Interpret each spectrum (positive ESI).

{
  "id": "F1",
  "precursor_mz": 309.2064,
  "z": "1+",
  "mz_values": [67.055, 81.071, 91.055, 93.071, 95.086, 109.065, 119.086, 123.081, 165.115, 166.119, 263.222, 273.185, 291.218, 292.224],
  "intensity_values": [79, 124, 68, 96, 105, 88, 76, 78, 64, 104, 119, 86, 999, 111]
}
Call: The ion is C18H29O4+. Retention time: 14.0 min.

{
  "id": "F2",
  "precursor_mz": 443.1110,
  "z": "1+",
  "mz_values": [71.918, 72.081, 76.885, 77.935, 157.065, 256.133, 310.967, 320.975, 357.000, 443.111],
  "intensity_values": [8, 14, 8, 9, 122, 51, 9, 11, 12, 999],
  "assignment": ["", "", "", "", "C11H9O+", "", "", "", "", "C21H24KO8+ (precursor)"]
}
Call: Likely formula C21H24O8 ([M+K]+, ion C21H24KO8+). This ion alone may not settle the call. Estimated probability 0.80. Retention time: 14.1 min.

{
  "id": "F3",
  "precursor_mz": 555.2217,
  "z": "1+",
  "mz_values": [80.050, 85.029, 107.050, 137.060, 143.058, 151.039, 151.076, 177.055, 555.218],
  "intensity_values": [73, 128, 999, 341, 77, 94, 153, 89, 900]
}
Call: Low-mass fragments fit 151.076 C9H11O2+, 107.050 C7H7O+, 85.029 C4H5O2+, 80.050 C5H6N+. No formula scored well. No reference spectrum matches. Retention time: 14.2 min.

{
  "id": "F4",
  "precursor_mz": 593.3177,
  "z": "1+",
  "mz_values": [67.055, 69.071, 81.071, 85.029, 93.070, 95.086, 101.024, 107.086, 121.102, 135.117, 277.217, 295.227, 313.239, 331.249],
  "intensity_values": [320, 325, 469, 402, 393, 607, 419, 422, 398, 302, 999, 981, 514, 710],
  "assignment": ["C5H7+", "C5H9+", "C6H9+", "C4H5O2+", "C7H9+", "C7H11+", "C4H5O3+", "C8H11+", "C9H13+", "C10H15+", "C18H29O2+", "C18H31O3+", "C18H33O4+", "C18H35O5+"]
}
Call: Tentative composition C28H49O13+. Estimated probability 0.65. Retention time: 14.2 min.

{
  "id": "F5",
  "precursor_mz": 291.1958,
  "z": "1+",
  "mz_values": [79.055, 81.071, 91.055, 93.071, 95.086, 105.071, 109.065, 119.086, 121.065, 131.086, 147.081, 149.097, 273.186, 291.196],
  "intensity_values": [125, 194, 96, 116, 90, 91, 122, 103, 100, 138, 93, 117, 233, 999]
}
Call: Precursor loses H2O to 273.186. Low-mass fragments fit 149.097 C10H13O+, 131.086 C10H11+, 121.065 C8H9O+, 119.086 C9H11+, 109.065 C7H9O+, 105.071 C8H9+, 95.086 C7H11+, 93.071 C7H9+, 91.055 C7H7+, 81.071 C6H9+, 79.055 C6H7+. Possible markers: 91.055 (benzyl or tropylium). No formula scored well. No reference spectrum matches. Retention time: 13.6 min.

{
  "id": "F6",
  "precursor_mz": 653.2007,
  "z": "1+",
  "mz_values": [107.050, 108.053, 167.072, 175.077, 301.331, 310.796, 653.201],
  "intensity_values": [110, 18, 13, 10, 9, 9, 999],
  "assignment": ["C7H7O+", "", "C9H11O3+", "C11H11O2+", "", "", "C32H38KO12+ (precursor)"]
}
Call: Tentatively buddlenol C, COc1cc(C(O)C(CO)Oc2c(OC)cc(C3OCC4C(c5cc(OC)c(O)c(OC)c5)OCC34)cc2OC)ccc1O or a related isomer (C32H38O12, [M+K]+). Class: Furanoid lignans. This ion alone may not settle the call. Estimated probability 0.51. Retention time: 14.4 min.

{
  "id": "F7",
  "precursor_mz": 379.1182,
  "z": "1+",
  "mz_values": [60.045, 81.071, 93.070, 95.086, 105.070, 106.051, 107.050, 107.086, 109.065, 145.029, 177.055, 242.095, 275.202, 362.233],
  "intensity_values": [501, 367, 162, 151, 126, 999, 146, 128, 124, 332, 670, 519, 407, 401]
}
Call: Low-mass fragments fit 109.065 C7H9O+, 107.086 C8H11+, 107.050 C7H7O+, 106.051 C3H8NO3+, 105.070 C8H9+, 95.086 C7H11+, 93.070 C7H9+, 81.071 C6H9+, 60.045 C2H6NO+. Formula candidates: C14H23N2O8S+ (81% of fragment height). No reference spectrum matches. Retention time: 14.3 min.

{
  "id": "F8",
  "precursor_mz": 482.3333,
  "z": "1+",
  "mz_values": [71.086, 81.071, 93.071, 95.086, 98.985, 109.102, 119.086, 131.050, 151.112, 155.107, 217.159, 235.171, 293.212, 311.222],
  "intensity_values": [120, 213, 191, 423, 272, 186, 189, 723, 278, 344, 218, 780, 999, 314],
  "assignment": ["C5H11+", "C6H9+", "C7H9+", "C7H11+", "", "C8H13+", "C9H11+", "C9H7O+", "C10H15O+", "C9H15O2+", "C15H21O+", "C15H23O2+", "", ""]
}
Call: Tentative composition C23H48NO9+. The call may need more than this one scan. Estimated probability 0.58. Retention time: 14.3 min.

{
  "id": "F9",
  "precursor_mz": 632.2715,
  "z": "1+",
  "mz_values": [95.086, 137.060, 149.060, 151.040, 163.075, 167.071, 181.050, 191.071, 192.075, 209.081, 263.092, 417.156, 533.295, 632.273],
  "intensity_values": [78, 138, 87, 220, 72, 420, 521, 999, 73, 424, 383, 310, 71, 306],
  "assignment": ["C7H11+", "C8H9O2+", "C9H9O2+", "C8H7O3+", "", "C9H11O3+", "C9H9O4+", "C11H11O3+", "", "C11H13O4+", "C14H15O5+", "C22H25O8+", "", "C32H42NO12+ (precursor)"]
}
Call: Tentatively buddlenol C, COc1cc(C(O)C(CO)Oc2c(OC)cc(C3OCC4C(c5cc(OC)c(O)c(OC)c5)OCC34)cc2OC)ccc1O or a related isomer (C32H38O12, [M+NH4]+). Class: Furanoid lignans. Estimated probability 0.52. Retention time: 14.4 min.

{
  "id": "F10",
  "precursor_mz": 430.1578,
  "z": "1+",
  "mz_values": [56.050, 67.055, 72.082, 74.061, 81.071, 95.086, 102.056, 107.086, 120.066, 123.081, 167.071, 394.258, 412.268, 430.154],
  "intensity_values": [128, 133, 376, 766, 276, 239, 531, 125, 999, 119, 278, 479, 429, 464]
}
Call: Low-mass fragments fit 123.081 C8H11O+, 120.066 C4H10NO3+, 107.086 C8H11+, 102.056 C4H8NO2+, 95.086 C7H11+, 81.071 C6H9+, 74.061 C3H8NO+, 72.082 C4H10N+, 67.055 C5H7+, 56.050 C3H6N+. No formula scored well. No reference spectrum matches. Retention time: 14.3 min.

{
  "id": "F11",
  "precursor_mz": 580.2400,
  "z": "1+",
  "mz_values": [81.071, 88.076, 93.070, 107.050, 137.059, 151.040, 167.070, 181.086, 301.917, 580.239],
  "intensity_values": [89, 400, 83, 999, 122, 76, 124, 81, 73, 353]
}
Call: Low-mass fragments fit 107.050 C7H7O+, 93.070 C7H9+, 88.076 C4H10NO+, 81.071 C6H9+. No formula scored well. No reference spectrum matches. Retention time: 13.9 min.

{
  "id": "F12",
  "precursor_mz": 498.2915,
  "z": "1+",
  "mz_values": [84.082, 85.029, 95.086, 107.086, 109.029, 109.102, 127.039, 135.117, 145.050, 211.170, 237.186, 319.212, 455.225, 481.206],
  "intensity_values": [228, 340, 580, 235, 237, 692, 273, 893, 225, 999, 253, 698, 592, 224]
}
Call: Low-mass fragments fit 135.117 C10H15+, 127.039 C6H7O3+, 109.102 C8H13+, 109.029 C6H5O2+, 107.086 C8H11+, 95.086 C7H11+, 85.029 C4H5O2+, 84.082 C5H10N+. Possible markers: 84.082 (lysine or pipecolate immonium). No formula scored well. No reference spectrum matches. Retention time: 13.7 min.

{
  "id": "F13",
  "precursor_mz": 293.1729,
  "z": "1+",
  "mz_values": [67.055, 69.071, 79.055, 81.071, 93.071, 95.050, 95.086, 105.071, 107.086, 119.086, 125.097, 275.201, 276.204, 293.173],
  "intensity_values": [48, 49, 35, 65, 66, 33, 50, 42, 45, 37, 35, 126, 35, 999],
  "assignment": ["C5H7+", "C5H9+", "C6H7+", "C6H9+", "C7H9+", "C6H7O+ loss of C9H19NaO3", "C7H11+ loss of C8H15NaO4", "C8H9+ loss of C7H17NaO4", "C8H11+ loss of C7H15NaO4", "C9H11+ loss of C6H15NaO4", "C8H13O+ loss of C7H13NaO3", "", "", "C15H26NaO4+ (precursor)"]
}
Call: Likely formula C15H26O4 ([M+Na]+, ion C15H26NaO4+). Estimated probability 0.74. Retention time: 14.4 min.

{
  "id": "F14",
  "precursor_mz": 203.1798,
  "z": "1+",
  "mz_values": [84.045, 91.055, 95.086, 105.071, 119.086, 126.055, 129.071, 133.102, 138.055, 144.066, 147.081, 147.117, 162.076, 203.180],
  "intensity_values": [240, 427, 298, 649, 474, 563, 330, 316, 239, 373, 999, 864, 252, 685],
  "assignment": ["", "C7H7+ loss of C8H16", "C7H11+ loss of C8H12", "C8H9+ loss of C7H14", "C9H11+ loss of C6H12", "", "", "C10H13+ loss of C5H10", "", "", "", "C11H15+ loss of C4H8", "", "C15H23+ (precursor)"]
}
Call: The ion is C15H23+. Estimated probability 1.00. Retention time: 13.7 min.
Chance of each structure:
  b-Caryophyllene oxide, C=C1CCC2OC2(C)CCC2C1CC2(C)C as [M+H-H2O]+: 0.11
  C=C1C2CC=C(C)C2CC2C1CC2(C)C as [M+H]+: 0.06
  something else: 0.83

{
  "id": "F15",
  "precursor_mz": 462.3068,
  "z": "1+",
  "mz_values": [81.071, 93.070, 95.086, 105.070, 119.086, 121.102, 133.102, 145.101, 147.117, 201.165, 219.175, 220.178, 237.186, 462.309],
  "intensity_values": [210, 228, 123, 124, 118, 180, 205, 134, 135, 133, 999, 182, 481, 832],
  "assignment": ["C6H9+", "C7H9+", "C7H11+", "C8H9+", "C9H11+", "C9H13+", "C10H13+", "C11H13+", "C11H15+", "C15H21+", "C15H23O+", "", "C15H25O2+", "C23H44NO8+ (precursor)"]
}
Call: Tentative composition C23H44NO8+. The call may need more than this one scan. Estimated probability 0.56. Retention time: 13.9 min.

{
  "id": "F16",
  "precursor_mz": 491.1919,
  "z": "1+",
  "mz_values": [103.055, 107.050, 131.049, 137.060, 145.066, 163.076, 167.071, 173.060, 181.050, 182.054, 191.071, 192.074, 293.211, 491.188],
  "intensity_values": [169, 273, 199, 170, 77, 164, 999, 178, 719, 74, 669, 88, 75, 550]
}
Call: Low-mass fragments fit 131.049 C9H7O+, 107.050 C7H7O+, 103.055 C8H7+. No formula scored well. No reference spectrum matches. Retention time: 13.6 min.

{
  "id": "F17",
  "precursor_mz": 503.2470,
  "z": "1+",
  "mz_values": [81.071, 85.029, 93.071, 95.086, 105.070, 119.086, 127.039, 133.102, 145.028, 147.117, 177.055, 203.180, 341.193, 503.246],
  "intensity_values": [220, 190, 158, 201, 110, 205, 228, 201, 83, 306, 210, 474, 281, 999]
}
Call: Low-mass fragments fit 133.102 C10H13+, 127.039 C6H7O3+, 119.086 C9H11+, 105.070 C8H9+, 95.086 C7H11+, 93.071 C7H9+, 85.029 C4H5O2+, 81.071 C6H9+. No formula scored well. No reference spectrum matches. Retention time: 13.7 min.

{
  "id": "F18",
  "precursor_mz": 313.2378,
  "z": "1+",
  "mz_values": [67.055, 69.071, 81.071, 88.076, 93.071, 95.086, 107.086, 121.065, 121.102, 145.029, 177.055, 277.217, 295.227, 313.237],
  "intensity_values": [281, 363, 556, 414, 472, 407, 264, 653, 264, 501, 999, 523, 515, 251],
  "assignment": ["C5H7+", "C5H9+", "C6H9+", "", "C7H9+", "C7H11+", "C8H11+", "C8H9O+ loss of C10H24O3", "C9H13+ loss of C9H20O4", "", "", "C18H29O2+ loss of 2 H2O", "", "C18H33O4+ (precursor)"]
}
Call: The ion is C18H33O4+. Estimated probability 0.98. Retention time: 13.8 min.

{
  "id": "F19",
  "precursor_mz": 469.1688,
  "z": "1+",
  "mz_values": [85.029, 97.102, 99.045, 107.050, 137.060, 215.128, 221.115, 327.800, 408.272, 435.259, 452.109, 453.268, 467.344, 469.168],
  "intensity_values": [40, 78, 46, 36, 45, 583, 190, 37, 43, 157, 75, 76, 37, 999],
  "assignment": ["C4H5O2+", "C7H13+", "C5H7O2+", "C7H7O+", "C8H9O2+", "C11H19O4+", "", "", "", "", "", "", "", "C20H30NaO11+ (precursor)"]
}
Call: Tentative composition C20H30NaO11+. Estimated probability 0.64. Retention time: 13.9 min.

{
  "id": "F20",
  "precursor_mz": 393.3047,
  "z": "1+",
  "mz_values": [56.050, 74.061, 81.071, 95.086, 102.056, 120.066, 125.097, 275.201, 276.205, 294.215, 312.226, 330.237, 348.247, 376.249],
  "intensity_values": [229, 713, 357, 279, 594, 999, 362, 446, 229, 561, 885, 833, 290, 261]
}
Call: Precursor loses C2H7N to 348.247. Low-mass fragments fit 125.097 C8H13O+, 120.066 C4H10NO3+, 102.056 C4H8NO2+, 95.086 C7H11+, 81.071 C6H9+, 74.061 C3H8NO+, 56.050 C3H6N+. No formula scored well. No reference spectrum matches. Retention time: 13.7 min.

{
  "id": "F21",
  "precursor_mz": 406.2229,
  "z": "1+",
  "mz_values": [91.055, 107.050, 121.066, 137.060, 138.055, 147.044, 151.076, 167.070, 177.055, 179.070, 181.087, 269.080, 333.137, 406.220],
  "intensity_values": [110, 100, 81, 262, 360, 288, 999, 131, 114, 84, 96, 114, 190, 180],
  "assignment": ["C7H7+", "C7H7O+", "C8H9O+", "C8H9O2+", "C7H8NO2+", "C9H7O2+", "C9H11O2+", "C9H11O3+", "C10H9O3+", "", "C10H13O3+", "", "", "C22H32NO6+ (precursor)"]
}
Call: Likely formula C22H31NO6 ([M+H]+, ion C22H32NO6+). Estimated probability 0.85. Retention time: 13.9 min.

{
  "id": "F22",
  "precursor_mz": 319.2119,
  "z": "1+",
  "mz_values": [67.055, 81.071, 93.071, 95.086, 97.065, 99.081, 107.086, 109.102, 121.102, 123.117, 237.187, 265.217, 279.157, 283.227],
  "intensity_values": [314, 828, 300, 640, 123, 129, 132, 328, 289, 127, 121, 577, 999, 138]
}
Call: Low-mass fragments fit 109.102 C8H13+, 107.086 C8H11+, 99.081 C6H11O+, 97.065 C6H9O+, 95.086 C7H11+, 93.071 C7H9+, 81.071 C6H9+, 67.055 C5H7+. No formula scored well. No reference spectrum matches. Retention time: 13.7 min.

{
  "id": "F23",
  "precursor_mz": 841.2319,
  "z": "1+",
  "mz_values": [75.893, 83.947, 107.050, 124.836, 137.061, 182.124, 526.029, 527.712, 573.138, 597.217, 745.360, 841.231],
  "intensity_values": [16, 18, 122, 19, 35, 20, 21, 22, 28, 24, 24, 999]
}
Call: Low-mass fragments fit 137.061 C8H9O2+, 107.050 C7H7O+. No formula scored well. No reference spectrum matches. Retention time: 14.2 min.

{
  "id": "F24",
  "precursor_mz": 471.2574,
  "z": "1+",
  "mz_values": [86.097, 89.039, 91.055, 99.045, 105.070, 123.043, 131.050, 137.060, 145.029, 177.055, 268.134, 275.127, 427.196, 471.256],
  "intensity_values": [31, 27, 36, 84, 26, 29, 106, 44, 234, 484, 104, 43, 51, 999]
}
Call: Low-mass fragments fit 105.070 C8H9+, 99.045 C5H7O2+, 89.039 C7H5+, 86.097 C5H12N+. No formula scored well. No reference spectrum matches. Retention time: 14.3 min.

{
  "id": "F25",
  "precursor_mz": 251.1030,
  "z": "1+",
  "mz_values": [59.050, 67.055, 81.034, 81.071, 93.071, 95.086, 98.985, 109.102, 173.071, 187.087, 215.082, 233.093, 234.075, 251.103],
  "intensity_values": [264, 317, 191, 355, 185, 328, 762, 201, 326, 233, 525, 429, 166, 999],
  "assignment": ["C3H7O+ loss of C9H8N2O3", "C5H7+ loss of C7H8N2O4", "C5H5O+ loss of C7H10N2O3", "C6H9+ loss of C6H6N2O4", "C7H9+ loss of C5H6N2O4", "C7H11+ loss of C5H4N2O4", "", "C8H13+ loss of C4H2N2O4", "C10H9N2O+ loss of C2H6O3", "C11H11N2O+ loss of CH2O2 + H2O", "C12H11N2O2+ loss of 2 H2O", "C12H13N2O3+ loss of H2O", "", "C12H15N2O4+ (precursor)"]
}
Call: Tentative composition C12H15N2O4+. Estimated probability 0.55. Retention time: 14.0 min.
Chance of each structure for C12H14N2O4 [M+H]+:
  2-(furan-2-yl)-5-(2S,3S,4-trihydroxybutyl)pyrazine, OCC(O)C(O)Cc1cnc(-c2ccco2)cn1: 0.10
  2-(furan-2-yl)-6-(2S,3S,4-trihydroxybutyl)pyrazine, OCC(O)C(O)Cc1cncc(-c2ccco2)n1: 0.10
  something else: 0.80

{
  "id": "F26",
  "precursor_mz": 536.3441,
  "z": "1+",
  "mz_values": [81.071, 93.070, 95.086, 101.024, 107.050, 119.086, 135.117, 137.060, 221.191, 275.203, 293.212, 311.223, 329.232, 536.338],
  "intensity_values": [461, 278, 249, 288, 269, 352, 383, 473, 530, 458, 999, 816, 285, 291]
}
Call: Formula candidates: C26H50NO10+ (86% of fragment height). If C26H50NO10+: fragments: 311.223 C18H31O4+, 293.212 C18H29O3+, 275.203 C18H27O2+, 221.191 C15H25O+, 137.060 C8H9O2+, 135.117 C10H15+, 119.086 C9H11+, 107.050 C7H7O+, 101.024 C4H5O3+, 95.086 C7H11+, 93.070 C7H9+, 81.071 C6H9+. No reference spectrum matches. Retention time: 13.6 min.

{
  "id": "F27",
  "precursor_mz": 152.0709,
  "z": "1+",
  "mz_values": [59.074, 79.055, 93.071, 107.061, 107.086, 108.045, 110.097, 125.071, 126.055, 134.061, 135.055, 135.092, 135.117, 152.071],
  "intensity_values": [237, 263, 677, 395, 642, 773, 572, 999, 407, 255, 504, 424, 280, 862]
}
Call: The ion is C8H10NO2+. Retention time: 13.8 min.

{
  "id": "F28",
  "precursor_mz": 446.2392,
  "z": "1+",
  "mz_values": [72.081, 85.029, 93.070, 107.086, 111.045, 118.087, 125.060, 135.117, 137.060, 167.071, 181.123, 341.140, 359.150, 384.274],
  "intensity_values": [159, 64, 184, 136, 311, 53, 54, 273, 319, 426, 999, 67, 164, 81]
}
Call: Formula candidates: C21H36NO9+ (82% of fragment height). If C21H36NO9+: fragment formulas: 181.123 C11H17O2+, 167.071 C9H11O3+, 137.060 C8H9O2+, 135.117 C10H15+, 125.060 C7H9O2+, 111.045 C6H7O2+, 107.086 C8H11+, 93.070 C7H9+, 85.029 C4H5O2+. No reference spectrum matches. Retention time: 13.9 min.

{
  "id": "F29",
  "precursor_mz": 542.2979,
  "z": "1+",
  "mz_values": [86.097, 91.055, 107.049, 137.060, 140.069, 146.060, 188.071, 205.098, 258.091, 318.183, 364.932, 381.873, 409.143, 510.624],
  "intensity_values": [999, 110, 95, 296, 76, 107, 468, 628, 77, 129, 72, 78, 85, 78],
  "assignment": ["C5H12N+", "C7H7+", "C7H7O+", "C8H9O2+", "", "C9H8NO+", "C11H10NO2+", "C11H13N2O2+", "", "C17H24N3O3+", "", "", "", ""]
}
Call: Likely formula C28H39N5O6 ([M+H]+, ion C28H40N5O6+). Class: Polypeptides. This scan alone may not settle the call. Estimated probability 0.92. Retention time: 14.2 min.

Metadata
Sample origin: Cyrtopodium glutiniferum
Instrument: Q Exactive Plus
Preparation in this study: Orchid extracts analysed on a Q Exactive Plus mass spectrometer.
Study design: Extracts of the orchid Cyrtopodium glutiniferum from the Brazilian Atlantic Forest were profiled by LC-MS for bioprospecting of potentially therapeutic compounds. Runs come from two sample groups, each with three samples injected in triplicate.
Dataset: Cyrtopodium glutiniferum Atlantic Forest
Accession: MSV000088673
